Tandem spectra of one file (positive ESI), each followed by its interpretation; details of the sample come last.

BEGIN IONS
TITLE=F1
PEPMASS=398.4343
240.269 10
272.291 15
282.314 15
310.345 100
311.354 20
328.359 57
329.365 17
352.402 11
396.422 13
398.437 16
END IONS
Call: The ion is C26H56NO+. This scan alone may not settle the call. Retention time: 568 s.

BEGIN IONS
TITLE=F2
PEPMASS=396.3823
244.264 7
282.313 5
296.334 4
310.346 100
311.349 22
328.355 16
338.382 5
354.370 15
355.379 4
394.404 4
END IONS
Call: Best ion formula, uncertain: C25H50NO2+. This scan alone may not settle the call. Retention time: 579 s.
Fragment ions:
  244.264 C15H34NO+
  296.334 C20H42N+
  310.346 C21H44N+ (loss of C4H6O2)

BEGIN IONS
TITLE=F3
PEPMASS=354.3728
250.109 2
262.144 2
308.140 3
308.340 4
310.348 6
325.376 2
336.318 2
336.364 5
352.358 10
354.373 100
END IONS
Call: The ion is C23H48NO+. Retention time: 579 s.

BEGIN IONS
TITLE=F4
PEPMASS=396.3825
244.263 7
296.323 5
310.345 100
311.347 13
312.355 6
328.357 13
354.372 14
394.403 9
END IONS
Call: Best ion formula, uncertain: C25H50NO2+. This scan alone may not settle the call. Retention time: 580 s.

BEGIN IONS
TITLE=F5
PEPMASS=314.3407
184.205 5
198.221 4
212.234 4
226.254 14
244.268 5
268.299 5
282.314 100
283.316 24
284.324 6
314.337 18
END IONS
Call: Best ion formula, uncertain: C20H44NO+. This scan alone may not settle the call. Retention time: 584 s.

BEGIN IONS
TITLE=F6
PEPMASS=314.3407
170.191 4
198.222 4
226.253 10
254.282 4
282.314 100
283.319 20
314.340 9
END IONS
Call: Best ion formula, uncertain: C20H44NO+. This scan alone may not settle the call. Retention time: 587 s.

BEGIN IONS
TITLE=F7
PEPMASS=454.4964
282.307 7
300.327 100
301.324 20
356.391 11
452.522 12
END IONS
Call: Best ion formula, uncertain: C30H64NO+. Retention time: 589 s.
Fragment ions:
  300.327 C19H42NO+
  356.391 C23H50NO+ (loss of C7H14)

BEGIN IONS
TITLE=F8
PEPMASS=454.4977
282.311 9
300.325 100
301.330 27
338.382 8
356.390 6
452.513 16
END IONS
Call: Best ion formula, uncertain: C30H64NO+. Retention time: 590 s.
Fragment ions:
  300.325 C19H42NO+
  356.390 C23H50NO+ (loss of C7H14)

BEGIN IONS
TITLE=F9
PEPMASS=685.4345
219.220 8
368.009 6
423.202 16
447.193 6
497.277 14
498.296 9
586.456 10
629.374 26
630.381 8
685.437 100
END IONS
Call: The ion is C42H63NaO4P+. Another ion of the same compound would help confirm this. Retention time: 592 s.

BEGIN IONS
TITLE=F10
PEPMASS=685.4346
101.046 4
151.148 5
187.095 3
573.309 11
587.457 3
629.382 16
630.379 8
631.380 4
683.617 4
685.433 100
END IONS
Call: The ion is C42H63NaO4P+. Another ion of the same compound would help confirm this. Retention time: 593 s.

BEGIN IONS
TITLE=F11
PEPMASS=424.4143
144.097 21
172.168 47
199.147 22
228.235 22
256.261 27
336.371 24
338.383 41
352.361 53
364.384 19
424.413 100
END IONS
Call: Best ion formula, uncertain: C27H54NO2+. Retention time: 594 s.

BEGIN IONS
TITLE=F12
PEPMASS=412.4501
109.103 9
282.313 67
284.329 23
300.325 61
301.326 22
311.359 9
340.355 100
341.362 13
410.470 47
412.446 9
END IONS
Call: Best ion formula, uncertain: C27H58NO+. This scan alone may not settle the call. Retention time: 597 s.

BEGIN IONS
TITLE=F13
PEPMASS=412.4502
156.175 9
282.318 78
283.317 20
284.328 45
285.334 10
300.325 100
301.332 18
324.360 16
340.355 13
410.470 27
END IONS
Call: Best ion formula, uncertain: C27H58NO+. This scan alone may not settle the call. Retention time: 600 s.
Fragment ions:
  156.175 C10H22N+
  282.318 C19H40N+
  300.325 C19H42NO+

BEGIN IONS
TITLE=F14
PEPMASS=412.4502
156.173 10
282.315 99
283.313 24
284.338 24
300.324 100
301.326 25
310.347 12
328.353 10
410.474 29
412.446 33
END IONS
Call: Best ion formula, uncertain: C27H58NO+. This scan alone may not settle the call. Retention time: 601 s.

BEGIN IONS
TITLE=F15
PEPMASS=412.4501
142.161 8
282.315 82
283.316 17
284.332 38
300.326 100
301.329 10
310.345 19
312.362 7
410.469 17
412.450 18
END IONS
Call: Best ion formula, uncertain: C27H58NO+. This scan alone may not settle the call. Retention time: 602 s.
Fragment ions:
  282.315 C19H40N+
  284.332 C19H42N+
  300.326 C19H42NO+
  312.362 C21H46N+
  412.450 C27H58NO+ (precursor)

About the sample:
Instrument: maXis
Method: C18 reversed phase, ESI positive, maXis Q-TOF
Run type: blank
Dataset: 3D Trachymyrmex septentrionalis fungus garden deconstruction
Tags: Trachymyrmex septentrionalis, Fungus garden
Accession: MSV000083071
